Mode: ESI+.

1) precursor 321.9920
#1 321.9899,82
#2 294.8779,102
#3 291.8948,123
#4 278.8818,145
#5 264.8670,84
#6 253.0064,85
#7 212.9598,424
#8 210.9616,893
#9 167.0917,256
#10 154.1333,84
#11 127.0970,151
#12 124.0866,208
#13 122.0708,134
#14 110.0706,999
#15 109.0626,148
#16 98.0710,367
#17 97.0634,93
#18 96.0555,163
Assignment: Small ions: 110.0706 C5H8N3+, 98.0710 C4H8N3+, 96.0555 C4H6N3+. Candidate ion formulas, none certain: C9H10Cl2N5O2S+ (62% of fragment height). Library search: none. Retention time: 5.1 min.

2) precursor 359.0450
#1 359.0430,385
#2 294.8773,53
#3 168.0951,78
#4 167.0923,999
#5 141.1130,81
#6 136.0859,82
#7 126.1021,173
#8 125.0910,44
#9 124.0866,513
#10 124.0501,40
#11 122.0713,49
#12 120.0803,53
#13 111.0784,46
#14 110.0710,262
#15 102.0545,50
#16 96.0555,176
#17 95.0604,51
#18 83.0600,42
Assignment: Small ions: 141.1130 C6H13N4+, 126.1021 C6H12N3+, 124.0866 C6H10N3+, 120.0803 C8H10N+, 110.0710 C5H8N3+, 96.0555 C4H6N3+, 95.0604 C5H7N2+. No confident formula. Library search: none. Retention time: 5.0 min.

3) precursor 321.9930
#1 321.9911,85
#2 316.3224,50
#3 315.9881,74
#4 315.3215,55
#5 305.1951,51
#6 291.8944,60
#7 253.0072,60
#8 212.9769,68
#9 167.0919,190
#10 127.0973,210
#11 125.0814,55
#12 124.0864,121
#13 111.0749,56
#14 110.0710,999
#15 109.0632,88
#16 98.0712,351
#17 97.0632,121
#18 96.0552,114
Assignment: Small ions: 110.0710 C5H8N3+, 98.0712 C4H8N3+, 96.0552 C4H6N3+. Candidate ion formulas, none certain: C9H10Cl2N5O2S+ (58% of fragment height); C11H9BrN5O2+ (53% of fragment height). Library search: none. Retention time: 5.0 min.

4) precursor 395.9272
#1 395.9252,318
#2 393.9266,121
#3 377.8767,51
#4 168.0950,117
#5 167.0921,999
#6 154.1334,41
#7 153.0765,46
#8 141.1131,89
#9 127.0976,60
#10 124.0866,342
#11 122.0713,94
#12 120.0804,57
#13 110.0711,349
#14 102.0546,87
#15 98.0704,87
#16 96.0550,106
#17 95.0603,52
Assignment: Small ions: 141.1131 C6H13N4+, 127.0976 C5H11N4+, 124.0866 C6H10N3+, 122.0713 C6H8N3+, 120.0804 C8H10N+, 110.0711 C5H8N3+, 102.0546 C4H8NO2+, 96.0550 C4H6N3+, 95.0603 C5H7N2+. No confident formula. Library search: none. Retention time: 5.0 min.

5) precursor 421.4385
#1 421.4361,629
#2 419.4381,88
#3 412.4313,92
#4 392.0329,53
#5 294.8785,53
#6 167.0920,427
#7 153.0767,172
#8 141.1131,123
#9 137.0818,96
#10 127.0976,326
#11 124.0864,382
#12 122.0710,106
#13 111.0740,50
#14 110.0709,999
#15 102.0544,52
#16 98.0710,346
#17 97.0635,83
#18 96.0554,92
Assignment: Small ions: 141.1131 C6H13N4+, 127.0976 C5H11N4+, 124.0864 C6H10N3+, 122.0710 C6H8N3+, 110.0709 C5H8N3+, 102.0544 C4H8NO2+, 98.0710 C4H8N3+, 96.0554 C4H6N3+. No confident formula. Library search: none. Retention time: 5.1 min.

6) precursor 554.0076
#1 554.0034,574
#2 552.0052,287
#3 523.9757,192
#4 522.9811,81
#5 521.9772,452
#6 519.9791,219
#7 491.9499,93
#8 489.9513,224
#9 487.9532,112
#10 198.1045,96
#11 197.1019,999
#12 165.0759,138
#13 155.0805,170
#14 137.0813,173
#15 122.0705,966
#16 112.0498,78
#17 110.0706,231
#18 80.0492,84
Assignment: Small ions: 122.0705 C6H8N3+, 112.0498 C4H6N3O+, 110.0706 C5H8N3+, 80.0492 C5H6N+. No confident formula. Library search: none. Retention time: 5.1 min.

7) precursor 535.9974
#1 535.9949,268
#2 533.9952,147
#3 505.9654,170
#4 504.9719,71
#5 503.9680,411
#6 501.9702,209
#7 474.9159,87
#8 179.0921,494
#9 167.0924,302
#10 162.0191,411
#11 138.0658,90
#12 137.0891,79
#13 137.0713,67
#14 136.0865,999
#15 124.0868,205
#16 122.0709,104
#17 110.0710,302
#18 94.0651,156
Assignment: Small ions: 138.0658 C6H8N3O+, 137.0713 C7H9N2O+, 136.0865 C7H10N3+, 124.0868 C6H10N3+, 122.0709 C6H8N3+, 110.0710 C5H8N3+, 94.0651 C6H8N+. No confident formula. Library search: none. Retention time: 5.0 min.

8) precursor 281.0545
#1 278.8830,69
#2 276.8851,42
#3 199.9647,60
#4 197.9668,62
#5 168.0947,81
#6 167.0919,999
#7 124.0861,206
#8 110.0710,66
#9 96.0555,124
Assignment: Small ions: 124.0861 C6H10N3+, 110.0710 C5H8N3+, 96.0555 C4H6N3+. No confident formula. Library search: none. Retention time: 5.0 min.

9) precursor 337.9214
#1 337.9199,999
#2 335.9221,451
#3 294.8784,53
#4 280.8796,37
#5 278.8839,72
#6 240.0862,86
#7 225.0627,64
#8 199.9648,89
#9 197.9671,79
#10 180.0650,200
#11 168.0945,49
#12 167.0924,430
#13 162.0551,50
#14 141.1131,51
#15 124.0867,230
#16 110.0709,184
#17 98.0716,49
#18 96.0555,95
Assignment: Small ions: 124.0867 C6H10N3+, 110.0709 C5H8N3+, 96.0555 C4H6N3+. No confident formula. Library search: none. Retention time: 4.9 min.

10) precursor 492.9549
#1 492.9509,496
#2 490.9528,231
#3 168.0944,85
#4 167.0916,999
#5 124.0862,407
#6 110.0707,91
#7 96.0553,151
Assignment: Small ions: 124.0862 C6H10N3+, 110.0707 C5H8N3+, 96.0553 C4H6N3+. No confident formula. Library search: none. Retention time: 5.1 min.

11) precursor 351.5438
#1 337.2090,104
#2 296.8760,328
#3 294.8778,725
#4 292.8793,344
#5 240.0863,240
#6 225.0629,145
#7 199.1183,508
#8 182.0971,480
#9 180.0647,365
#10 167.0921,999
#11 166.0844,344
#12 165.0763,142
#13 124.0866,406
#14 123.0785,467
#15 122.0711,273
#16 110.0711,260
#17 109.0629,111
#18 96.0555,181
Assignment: Small ions: 124.0866 C6H10N3+, 122.0711 C6H8N3+, 110.0711 C5H8N3+, 96.0555 C4H6N3+. No confident formula. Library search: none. Retention time: 5.1 min.

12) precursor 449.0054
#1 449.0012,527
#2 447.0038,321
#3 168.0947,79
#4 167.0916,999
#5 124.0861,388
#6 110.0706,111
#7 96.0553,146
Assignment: Small ions: 124.0861 C6H10N3+, 110.0706 C5H8N3+, 96.0553 C4H6N3+. No confident formula. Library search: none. Retention time: 5.1 min.

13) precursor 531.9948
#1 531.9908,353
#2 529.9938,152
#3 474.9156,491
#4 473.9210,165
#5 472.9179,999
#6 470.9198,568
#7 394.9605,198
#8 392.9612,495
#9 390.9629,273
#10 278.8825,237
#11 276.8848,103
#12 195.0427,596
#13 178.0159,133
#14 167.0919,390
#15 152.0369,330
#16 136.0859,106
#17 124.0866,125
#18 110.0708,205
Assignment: Small ions: 124.0866 C6H10N3+, 110.0708 C5H8N3+. No confident formula. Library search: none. Retention time: 5.0 min.

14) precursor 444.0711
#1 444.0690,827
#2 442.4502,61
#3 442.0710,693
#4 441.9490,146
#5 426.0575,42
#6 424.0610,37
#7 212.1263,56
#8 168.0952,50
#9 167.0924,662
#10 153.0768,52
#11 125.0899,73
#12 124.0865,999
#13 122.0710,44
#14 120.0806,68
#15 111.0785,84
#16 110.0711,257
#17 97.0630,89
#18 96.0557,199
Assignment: Small ions: 124.0865 C6H10N3+, 120.0806 C8H10N+, 110.0711 C5H8N3+, 96.0557 C4H6N3+. No confident formula. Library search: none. Retention time: 5.0 min.

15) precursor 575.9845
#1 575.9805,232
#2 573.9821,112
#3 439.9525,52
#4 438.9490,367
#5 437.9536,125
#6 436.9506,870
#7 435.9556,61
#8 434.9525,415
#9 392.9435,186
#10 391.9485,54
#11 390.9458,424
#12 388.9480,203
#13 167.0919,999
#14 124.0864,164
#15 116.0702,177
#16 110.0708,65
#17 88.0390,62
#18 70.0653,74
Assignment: Small ions: 124.0864 C6H10N3+, 116.0702 C5H10NO2+, 110.0708 C5H8N3+, 88.0390 C3H6NO2+, 70.0653 C4H8N+. No confident formula. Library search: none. Retention time: 5.0 min.

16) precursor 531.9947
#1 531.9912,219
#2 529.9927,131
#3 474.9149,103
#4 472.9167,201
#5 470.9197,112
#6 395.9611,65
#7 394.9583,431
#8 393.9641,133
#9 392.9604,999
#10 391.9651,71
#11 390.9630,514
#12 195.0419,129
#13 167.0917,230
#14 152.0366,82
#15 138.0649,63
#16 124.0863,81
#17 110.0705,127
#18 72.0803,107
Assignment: Small ions: 124.0863 C6H10N3+, 110.0705 C5H8N3+, 72.0803 C4H10N+. No confident formula. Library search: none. Retention time: 5.1 min.

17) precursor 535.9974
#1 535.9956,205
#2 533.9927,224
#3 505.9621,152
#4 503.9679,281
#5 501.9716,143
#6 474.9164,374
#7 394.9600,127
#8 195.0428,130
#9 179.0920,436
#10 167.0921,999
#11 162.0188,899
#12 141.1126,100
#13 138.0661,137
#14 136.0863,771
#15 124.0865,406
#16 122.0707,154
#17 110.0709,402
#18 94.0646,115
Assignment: Small ions: 138.0661 C6H8N3O+, 136.0863 C7H10N3+, 124.0865 C6H10N3+, 122.0707 C6H8N3+, 110.0709 C5H8N3+, 94.0646 C6H8N+. No confident formula. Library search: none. Retention time: 5.0 min.

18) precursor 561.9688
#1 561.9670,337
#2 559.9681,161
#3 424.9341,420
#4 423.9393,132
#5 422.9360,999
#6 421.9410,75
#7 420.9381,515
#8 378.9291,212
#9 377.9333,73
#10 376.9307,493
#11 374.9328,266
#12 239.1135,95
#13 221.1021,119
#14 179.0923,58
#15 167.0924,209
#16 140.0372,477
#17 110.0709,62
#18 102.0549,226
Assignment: Reads as inorganic or metal-containing ion. Retention time: 4.9 min.

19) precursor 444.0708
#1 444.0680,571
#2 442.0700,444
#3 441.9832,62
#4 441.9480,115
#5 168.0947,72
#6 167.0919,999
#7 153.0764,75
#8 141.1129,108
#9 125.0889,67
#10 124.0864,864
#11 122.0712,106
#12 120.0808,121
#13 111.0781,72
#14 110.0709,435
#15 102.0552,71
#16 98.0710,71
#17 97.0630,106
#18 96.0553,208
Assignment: Small ions: 141.1129 C6H13N4+, 124.0864 C6H10N3+, 122.0712 C6H8N3+, 120.0808 C8H10N+, 110.0709 C5H8N3+, 102.0552 C4H8NO2+, 98.0710 C4H8N3+, 96.0553 C4H6N3+. No confident formula. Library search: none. Retention time: 5.0 min.

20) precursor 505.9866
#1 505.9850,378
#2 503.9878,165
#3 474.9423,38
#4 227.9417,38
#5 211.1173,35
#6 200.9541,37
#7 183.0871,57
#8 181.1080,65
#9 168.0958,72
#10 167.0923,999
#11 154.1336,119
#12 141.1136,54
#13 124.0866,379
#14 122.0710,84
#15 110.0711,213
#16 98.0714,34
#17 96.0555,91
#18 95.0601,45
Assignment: Small ions: 154.1336 C8H16N3+, 124.0866 C6H10N3+, 122.0710 C6H8N3+, 110.0711 C5H8N3+, 96.0555 C4H6N3+. No confident formula. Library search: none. Retention time: 4.9 min.

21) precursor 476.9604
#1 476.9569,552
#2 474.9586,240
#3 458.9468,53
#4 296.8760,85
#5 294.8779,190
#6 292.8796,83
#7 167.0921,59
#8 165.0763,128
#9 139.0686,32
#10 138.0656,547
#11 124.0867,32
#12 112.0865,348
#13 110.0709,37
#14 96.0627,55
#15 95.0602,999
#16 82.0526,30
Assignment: Small ions: 138.0656 C6H8N3O+, 112.0865 C5H10N3+, 95.0602 C5H7N2+. No confident formula. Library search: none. Retention time: 5.1 min.

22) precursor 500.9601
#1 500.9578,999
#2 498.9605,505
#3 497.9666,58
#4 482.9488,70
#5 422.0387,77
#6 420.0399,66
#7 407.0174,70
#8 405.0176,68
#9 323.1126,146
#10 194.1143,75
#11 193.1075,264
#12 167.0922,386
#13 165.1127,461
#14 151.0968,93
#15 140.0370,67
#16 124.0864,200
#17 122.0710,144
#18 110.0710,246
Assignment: Neutral losses: H2O to 482.9488. Small ions: 124.0864 C6H10N3+, 122.0710 C6H8N3+, 110.0710 C5H8N3+. No confident formula. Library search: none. Retention time: 5.1 min.

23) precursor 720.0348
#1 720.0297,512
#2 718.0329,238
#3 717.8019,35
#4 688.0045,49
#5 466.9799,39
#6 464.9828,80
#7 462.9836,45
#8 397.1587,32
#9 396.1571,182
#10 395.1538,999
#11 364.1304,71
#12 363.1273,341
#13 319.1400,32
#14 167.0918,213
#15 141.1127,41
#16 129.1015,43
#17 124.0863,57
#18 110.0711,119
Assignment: Small ions: 124.0863 C6H10N3+, 110.0711 C5H8N3+. No confident formula. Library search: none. Retention time: 5.1 min.

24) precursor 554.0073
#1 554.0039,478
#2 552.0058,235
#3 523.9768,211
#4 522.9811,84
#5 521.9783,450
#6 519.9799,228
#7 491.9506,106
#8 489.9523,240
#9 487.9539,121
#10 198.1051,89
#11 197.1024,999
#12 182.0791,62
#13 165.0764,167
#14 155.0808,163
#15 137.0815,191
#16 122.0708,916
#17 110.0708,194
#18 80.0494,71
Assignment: Small ions: 122.0708 C6H8N3+, 110.0708 C5H8N3+, 80.0494 C5H6N+. No confident formula. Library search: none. Retention time: 5.0 min.

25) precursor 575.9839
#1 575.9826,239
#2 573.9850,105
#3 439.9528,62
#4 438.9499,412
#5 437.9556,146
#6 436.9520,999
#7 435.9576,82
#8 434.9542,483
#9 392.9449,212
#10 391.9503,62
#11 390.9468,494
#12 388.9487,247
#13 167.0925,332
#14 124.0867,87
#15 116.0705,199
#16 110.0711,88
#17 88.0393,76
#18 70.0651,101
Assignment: Small ions: 124.0867 C6H10N3+, 116.0705 C5H10NO2+, 110.0711 C5H8N3+, 88.0393 C3H6NO2+, 70.0651 C4H8N+. No confident formula. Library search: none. Retention time: 5.0 min.

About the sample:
Source: Suberea (sponge)
Preparation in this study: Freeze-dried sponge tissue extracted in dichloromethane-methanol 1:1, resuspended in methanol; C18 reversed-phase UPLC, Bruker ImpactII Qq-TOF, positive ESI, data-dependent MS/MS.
Sample metadata: material: frozen sponge tissue; extract: dichloromethane-methanol (1:1); method: C18 reversed phase, positive ESI, Bruker ImpactII Qq-TOF; setting: Solomon Islands
Project: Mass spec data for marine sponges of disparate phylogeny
